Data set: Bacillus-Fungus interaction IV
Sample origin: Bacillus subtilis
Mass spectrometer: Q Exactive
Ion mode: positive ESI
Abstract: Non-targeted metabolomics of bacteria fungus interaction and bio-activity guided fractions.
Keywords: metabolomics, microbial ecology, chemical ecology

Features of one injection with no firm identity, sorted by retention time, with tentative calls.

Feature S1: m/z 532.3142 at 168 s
	320.161 | 100% = C16H22N3O4+
	223.107 | 10% = C11H15N2O3+
	185.165 | 7% = C10H21N2O+
	173.093 | 4%
	166.086 | 4% = C9H12NO2+
	155.082 | 40% = C7H11N2O2+
	127.087 | 13% = C6H11N2O+
	120.081 | 4% = C8H10N+
	86.096 | 13% = C5H12N+
Call: C27H42N5O6+; most likely C27H41N5O6 as [M+H]+. No structure assigned. Class: Polypeptides. Estimated probability 0.84.

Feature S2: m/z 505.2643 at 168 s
	392.219 | 9% = C20H30N3O5+ (C5H7NO2 lost)
	374.174 | 5% = C24H24NO3+ (CH13N3O4 lost)
	295.164 | 6% = C15H23N2O4+
	277.155 | 6% = C15H21N2O3+
	263.140 | 17% = C14H19N2O3+
	261.122 | 7%
	261.091 | 24% = C18H13O2+
	249.159 | 5% = C14H21N2O2+
	249.124 | 7% = C13H17N2O3+
	245.186 | 11% = C12H25N2O3+
	243.134 | 20% = C11H19N2O4+
	233.129 | 11% = C13H17N2O2+
	233.096 | 15% = C17H13O+
	231.113 | 9% = C13H15N2O2+
	229.155 | 100% = C11H21N2O3+
	217.136 | 16%
	215.139 | 17% = C10H19N2O3+
	211.146 | 5%
	197.129 | 8% = C10H17N2O2+
	188.074 | 9%
	183.150 | 14% = C10H19N2O+
	172.115 | 10%
	136.076 | 27% = C8H10NO+
	120.081 | 42% = C8H10N+
	116.071 | 13% = C5H10NO2+
	104.053 | 17%
	86.097 | 48% = C5H12N+
	84.044 | 5% = C4H6NO+
Call: Ion formula probably C25H37N4O7+. Estimated probability 0.51.

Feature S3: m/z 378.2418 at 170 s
	378.237 | 4% = C20H32N3O4+ precursor
	279.170 | 2%
	275.177 | 3%
	265.118 | 2%
	247.144 | 23% = C14H19N2O2+ (C6H13NO2 lost)
	231.171 | 4% = C11H23N2O3+ (C9H9NO lost)
	219.150 | 63% = C13H19N2O+ (C7H13NO3 lost)
	213.161 | 4%
	185.165 | 12% = C10H21N2O+ (C10H11NO3 lost)
	166.086 | 2%
	162.091 | 3%
	132.102 | 3%
	128.107 | 21% = C7H14NO+
	120.081 | 100% = C8H10N+
	86.097 | 23% = C5H12N+
	84.081 | 3%
Call: Tentatively Val-Leu-Phe, CC(C)CC(NC(=O)C(N)C(C)C)C(=O)NC(Cc1ccccc1)C(=O)O or a related isomer (C20H31N3O4, [M+H]+). Class: Polypeptides. Estimated probability 0.51.

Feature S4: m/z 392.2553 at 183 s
	279.171 | 8% = C15H23N2O3+ (C6H11NO lost)
	261.160 | 17% = C15H21N2O2+ (C6H13NO2 lost)
	245.187 | 4%
	233.165 | 65% = C14H21N2O+ (C7H13NO3 lost)
	227.176 | 6% = C12H23N2O2+ (C9H11NO2 lost)
	199.180 | 17% = C11H23N2O+ (C10H11NO3 lost)
	150.027 | 6%
	149.023 | 11% = C8H5O3+
	132.102 | 2%
	120.081 | 100% = C8H10N+
	86.097 | 98% = C5H12N+
Call: Tentatively Leu-Ile-Phe, CCC(C)C(NC(=O)C(N)CC(C)C)C(=O)NC(Cc1ccccc1)C(=O)O or a related isomer (C21H33N3O4, [M+H]+). Class: Polypeptides. Estimated probability 0.52.
Chance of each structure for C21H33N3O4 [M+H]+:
14% Leu-Leu-Phe, CC(C)CC(N)C(=O)NC(CC(C)C)C(=O)NC(Cc1ccccc1)C(=O)O
5% Ile-Leu-Phe, CCC(C)C(N)C(=O)NC(CC(C)C)C(=O)NC(Cc1ccccc1)C(=O)O
4% Ile-Ile-Phe, CCC(C)C(N)C(=O)NC(C(=O)NC(Cc1ccccc1)C(=O)O)C(C)CC
3% Leu-Ile-Phe, CCC(C)C(NC(=O)C(N)CC(C)C)C(=O)NC(Cc1ccccc1)C(=O)O
74% none of these

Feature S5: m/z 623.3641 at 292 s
	500.537 | 4%
	469.280 | 4%
	418.236 | 4%
	387.749 | 4%
	327.252 | 5% = C19H35O4+
	299.258 | 100% = C18H35O3+
	219.087 | 5% = C9H15O6+
	183.065 | 6% = C9H11O4+
	151.148 | 5% = C11H19+
	145.050 | 28% = C6H9O4+
	127.039 | 36% = C6H7O3+
	123.116 | 4%
	111.117 | 7% = C8H15+
	109.101 | 5% = C8H13+
	109.029 | 21% = C6H5O2+
	109.022 | 3%
	103.039 | 8% = C4H7O3+
	99.044 | 8% = C5H7O2+
	97.101 | 9% = C7H13+
	97.028 | 33% = C5H5O2+
	95.086 | 17% = C7H11+
	87.044 | 4%
	85.101 | 6% = C6H13+
	85.029 | 67% = C4H5O2+
	83.086 | 6% = C6H11+
	81.070 | 14% = C6H9+
	81.034 | 9% = C5H5O+
Call: Ion formula probably C30H55O13+.

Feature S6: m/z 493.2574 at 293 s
	493.254 | 44% = C21H43NaO9P+ precursor
	475.249 | 4%
	401.208 | 4%
	371.807 | 3%
	300.677 | 3%
	299.258 | 34% = C18H35O3+ (C3H8NaO6P lost)
	269.040 | 3%
	199.245 | 2%
	195.003 | 100% = C3H9NaO6P+
	176.993 | 15% = C3H7NaO5P+
	109.101 | 3%
	95.086 | 3%
	83.086 | 2%
	81.070 | 6% = C6H9+
Call: Probably LPG 15:0, C21H43O9P, as [M+Na]+. Estimated probability 0.88.

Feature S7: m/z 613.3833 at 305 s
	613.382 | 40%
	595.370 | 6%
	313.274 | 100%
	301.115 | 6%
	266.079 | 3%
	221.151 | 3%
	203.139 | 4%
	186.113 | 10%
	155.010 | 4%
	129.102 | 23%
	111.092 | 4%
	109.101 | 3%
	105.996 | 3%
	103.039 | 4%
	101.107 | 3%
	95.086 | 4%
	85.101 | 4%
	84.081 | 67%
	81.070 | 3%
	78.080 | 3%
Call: By mass alone: 84.081 C5H10N+. Possible markers: 84.081 (lysine or pipecolate immonium). Candidate ion formulas, none certain: C33H54N2NaO7+ (94% of fragment height). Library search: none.

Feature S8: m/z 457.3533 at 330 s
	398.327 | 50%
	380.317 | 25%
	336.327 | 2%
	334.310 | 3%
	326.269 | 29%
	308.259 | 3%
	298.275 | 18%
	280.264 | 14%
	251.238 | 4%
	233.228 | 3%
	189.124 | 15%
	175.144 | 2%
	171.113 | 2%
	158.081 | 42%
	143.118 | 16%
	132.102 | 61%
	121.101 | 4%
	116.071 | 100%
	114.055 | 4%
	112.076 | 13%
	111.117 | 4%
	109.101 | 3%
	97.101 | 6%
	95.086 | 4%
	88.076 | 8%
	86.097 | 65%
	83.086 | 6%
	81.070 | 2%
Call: By mass alone: 143.118 C7H15N2O+, 116.071 C5H10NO2+, 97.101 C7H13+, 88.076 C4H10NO+, 86.097 C5H12N+, 83.086 C6H11+. Possible markers: 86.097 (leucine or isoleucine immonium). No formula scored well. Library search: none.

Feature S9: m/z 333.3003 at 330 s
	329.787 | 2%
	151.097 | 58% = C6H15O4+ (C13H26 lost)
	150.064 | 5%
	149.059 | 2%
	133.086 | 22%
	110.112 | 2%
	107.071 | 4% = C4H11O3+
	99.117 | 3%
	89.060 | 100%
	85.101 | 40% = C6H13+
Call: Tentatively 2-[2-(2-tridecoxyethoxy)ethoxy]ethanol, CCCCCCCCCCCCCOCCOCCOCCO or a related isomer (C19H40O4, [M+H]+). Class: Organooxygen compounds. Estimated probability 0.62.
Chance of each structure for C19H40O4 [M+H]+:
62% 2-[2-(2-tridecoxyethoxy)ethoxy]ethanol, CCCCCCCCCCCCCOCCOCCOCCO
4% 2-[2-[2-(11-methyldodecoxy)ethoxy]ethoxy]ethanol, CC(C)CCCCCCCCCCOCCOCCOCCO
34% none of these

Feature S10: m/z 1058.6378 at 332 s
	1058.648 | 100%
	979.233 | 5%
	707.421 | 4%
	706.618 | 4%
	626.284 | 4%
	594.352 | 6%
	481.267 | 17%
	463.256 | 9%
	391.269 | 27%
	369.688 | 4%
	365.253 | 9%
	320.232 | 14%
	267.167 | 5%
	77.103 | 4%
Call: C52H89N7NaO14+; most likely C52H89N7O14 as [M+Na]+. No structure assigned. This scan alone may not settle the call. Estimated probability 0.80.

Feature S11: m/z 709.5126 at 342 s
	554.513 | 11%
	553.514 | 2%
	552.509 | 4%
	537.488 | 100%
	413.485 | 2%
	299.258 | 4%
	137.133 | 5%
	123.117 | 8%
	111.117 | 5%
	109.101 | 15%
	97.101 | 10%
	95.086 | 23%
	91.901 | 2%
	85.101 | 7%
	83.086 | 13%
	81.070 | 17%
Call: By mass alone: 123.117 C9H15+, 109.101 C8H13+, 97.101 C7H13+, 95.086 C7H11+, 85.101 C6H13+, 83.086 C6H11+, 81.070 C6H9+. No formula scored well. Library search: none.

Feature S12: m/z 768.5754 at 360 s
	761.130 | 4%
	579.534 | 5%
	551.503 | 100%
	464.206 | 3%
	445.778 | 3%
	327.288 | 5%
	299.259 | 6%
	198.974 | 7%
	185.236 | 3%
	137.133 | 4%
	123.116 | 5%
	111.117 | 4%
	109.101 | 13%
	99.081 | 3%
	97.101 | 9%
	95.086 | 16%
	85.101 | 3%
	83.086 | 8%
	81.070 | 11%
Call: By mass alone: 123.116 C9H15+, 109.101 C8H13+, 97.101 C7H13+, 95.086 C7H11+, 83.086 C6H11+, 81.070 C6H9+. No formula scored well. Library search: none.

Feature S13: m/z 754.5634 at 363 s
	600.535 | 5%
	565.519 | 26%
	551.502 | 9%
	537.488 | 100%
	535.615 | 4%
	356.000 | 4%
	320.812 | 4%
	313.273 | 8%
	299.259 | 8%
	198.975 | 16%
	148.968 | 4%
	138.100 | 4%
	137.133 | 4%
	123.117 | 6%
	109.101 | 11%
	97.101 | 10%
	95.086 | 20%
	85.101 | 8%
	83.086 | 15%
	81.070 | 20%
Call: Candidate ion formulas, none certain: C46H76NO7+ (85% of fragment height). Top candidate: [M+H]+ of C46H75NO7. If C46H76NO7+: peaks explained: 600.535 C39H70NO3+, 565.519 C36H69O4+, 551.502 C35H67O4+, 537.488 C34H65O4+, 313.273 C19H37O3+, 299.259 C18H35O3+, 137.133 C10H17+, 123.117 C9H15+, 109.101 C8H13+, 97.101 C7H13+, 95.086 C7H11+, 85.101 C6H13+, 83.086 C6H11+, 81.070 C6H9+. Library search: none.

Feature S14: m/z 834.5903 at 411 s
	799.135 | 7%
	581.277 | 6%
	537.488 | 93% = C34H65O4+
	327.291 | 9% = C20H39O3+
	313.274 | 89% = C19H37O3+
	299.258 | 100% = C18H35O3+
	285.243 | 8% = C17H33O3+
	263.076 | 10% = C10H15O8+
	245.066 | 21% = C10H13O7+
	214.835 | 6%
	173.045 | 7% = C7H9O5+
	145.050 | 51% = C6H9O4+
	143.033 | 7% = C6H7O4+
	127.039 | 61% = C6H7O3+
	119.034 | 14% = C4H7O4+
	111.117 | 7% = C8H15+
	109.101 | 16% = C8H13+
	109.029 | 21% = C6H5O2+
	101.024 | 52% = C4H5O3+
	99.044 | 6% = C5H7O2+
	97.102 | 9% = C7H13+
	97.029 | 23% = C5H5O2+
	95.086 | 21% = C7H11+
	85.101 | 10% = C6H13+
	85.029 | 64% = C4H5O2+
	83.086 | 10% = C6H11+
	81.070 | 11% = C6H9+
	81.034 | 14% = C5H5O+
Call: Ion formula probably C44H84NO13+. Estimated probability 0.61.

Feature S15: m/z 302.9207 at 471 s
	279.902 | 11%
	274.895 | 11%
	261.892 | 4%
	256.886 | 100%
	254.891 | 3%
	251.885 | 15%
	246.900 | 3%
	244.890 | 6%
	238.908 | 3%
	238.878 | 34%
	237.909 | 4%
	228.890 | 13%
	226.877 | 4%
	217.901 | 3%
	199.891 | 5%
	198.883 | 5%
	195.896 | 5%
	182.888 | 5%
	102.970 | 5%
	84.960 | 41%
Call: Likely inorganic or metal-containing ion. Estimated probability 0.80.

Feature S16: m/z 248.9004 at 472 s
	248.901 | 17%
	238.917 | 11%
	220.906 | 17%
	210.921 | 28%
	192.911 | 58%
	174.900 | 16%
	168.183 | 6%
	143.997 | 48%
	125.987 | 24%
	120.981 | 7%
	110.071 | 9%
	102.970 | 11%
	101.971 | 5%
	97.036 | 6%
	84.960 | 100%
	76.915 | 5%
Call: Likely inorganic or metal-containing ion. Estimated probability 0.80.

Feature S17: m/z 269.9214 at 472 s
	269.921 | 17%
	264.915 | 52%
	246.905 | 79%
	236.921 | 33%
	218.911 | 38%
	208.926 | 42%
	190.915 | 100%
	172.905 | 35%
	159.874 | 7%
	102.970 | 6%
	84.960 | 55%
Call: Likely inorganic or metal-containing ion. Estimated probability 0.80.

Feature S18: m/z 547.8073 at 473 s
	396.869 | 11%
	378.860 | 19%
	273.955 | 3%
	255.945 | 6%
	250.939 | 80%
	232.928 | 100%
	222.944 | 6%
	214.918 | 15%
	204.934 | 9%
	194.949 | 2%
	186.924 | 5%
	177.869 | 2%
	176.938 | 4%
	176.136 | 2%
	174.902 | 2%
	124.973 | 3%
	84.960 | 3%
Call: Likely inorganic or metal-containing ion. Estimated probability 0.80.

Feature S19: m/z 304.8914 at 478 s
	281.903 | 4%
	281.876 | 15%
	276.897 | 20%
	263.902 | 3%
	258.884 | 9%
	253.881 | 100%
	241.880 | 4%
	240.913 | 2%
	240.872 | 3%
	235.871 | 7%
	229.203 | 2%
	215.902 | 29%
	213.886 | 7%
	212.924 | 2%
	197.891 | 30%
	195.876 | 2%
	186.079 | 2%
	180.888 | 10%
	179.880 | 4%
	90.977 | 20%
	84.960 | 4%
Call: Likely inorganic or metal-containing ion. Estimated probability 0.80.

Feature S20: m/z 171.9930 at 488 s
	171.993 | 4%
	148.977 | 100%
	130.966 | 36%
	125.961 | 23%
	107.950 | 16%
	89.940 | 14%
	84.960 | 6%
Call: Likely inorganic or metal-containing ion. Estimated probability 0.80.

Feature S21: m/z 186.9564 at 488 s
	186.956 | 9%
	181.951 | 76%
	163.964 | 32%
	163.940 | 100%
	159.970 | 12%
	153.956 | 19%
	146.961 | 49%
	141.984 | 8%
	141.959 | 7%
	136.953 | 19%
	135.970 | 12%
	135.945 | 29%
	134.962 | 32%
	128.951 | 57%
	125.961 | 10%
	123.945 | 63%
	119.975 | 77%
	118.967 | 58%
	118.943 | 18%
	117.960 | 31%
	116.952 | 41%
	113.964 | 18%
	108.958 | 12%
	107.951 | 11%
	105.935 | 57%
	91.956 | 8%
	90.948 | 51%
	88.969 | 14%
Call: Likely inorganic or metal-containing ion. Estimated probability 0.80.
